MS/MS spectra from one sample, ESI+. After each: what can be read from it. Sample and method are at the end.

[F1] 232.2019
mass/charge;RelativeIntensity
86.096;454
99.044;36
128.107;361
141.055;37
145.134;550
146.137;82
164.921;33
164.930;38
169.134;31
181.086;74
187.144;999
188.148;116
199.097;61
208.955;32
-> C11H26N3O2+; most likely C11H22N2O2 as [M+NH4]+. No structure assigned. Elutes at 44 s.
Annotated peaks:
  m/z 187.144 C9H19N2O2+ (loss of C2H7N)
  m/z 145.134 C7H17N2O+ (loss of C4H9NO)
  m/z 128.107 C7H14NO+ (loss of C4H12N2O)
  m/z 86.096 C5H12N+ (loss of C6H14N2O2)

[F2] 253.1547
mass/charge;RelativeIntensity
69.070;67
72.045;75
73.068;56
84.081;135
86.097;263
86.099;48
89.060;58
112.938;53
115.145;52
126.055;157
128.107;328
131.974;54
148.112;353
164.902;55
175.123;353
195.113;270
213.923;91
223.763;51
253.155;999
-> Ion formula probably C13H21N2O3+. Elutes at 44 s.
Annotated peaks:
  m/z 253.155 C13H21N2O3+ precursor
  m/z 195.113 C10H15N2O2+ (loss of C3H6O)
  m/z 175.123 C11H15N2+ (loss of C2H6O3)
  m/z 148.112 C10H14N+ (loss of C3H7NO3)
  m/z 128.107 C7H14NO+ (loss of C6H7NO2)
  m/z 126.055 C6H8NO2+ (loss of C7H13NO)
  m/z 86.097 C5H12N+ (loss of C8H9NO3)
  m/z 84.081 C5H10N+ (loss of C8H11NO3)
  m/z 72.045 C3H6NO+ (loss of C10H15NO2)
  m/z 69.070 C5H9+ (loss of C8H12N2O3)
Possible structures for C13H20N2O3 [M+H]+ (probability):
  CC(=O)NCCCCCn1c(C=O)ccc1CO 0.12
  other 0.88

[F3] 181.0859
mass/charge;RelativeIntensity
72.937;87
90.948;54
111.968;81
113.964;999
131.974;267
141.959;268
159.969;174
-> Ion formula probably C10H13O3+. Much of the strong signal is not assigned to this ion. Elutes at 46 s.

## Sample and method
Organism or sample type: Homo sapiens
MS platform: Q Exactive
Preparation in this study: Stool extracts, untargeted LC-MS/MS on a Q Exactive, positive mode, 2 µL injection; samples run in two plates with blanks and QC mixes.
Study design: Stool metabolomics of people with schizophrenia in an aging study, measured by untargeted LC-MS in positive mode across two plates.
Sample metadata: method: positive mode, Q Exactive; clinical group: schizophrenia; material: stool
Study: Schizophrenia and aging study
MassIVE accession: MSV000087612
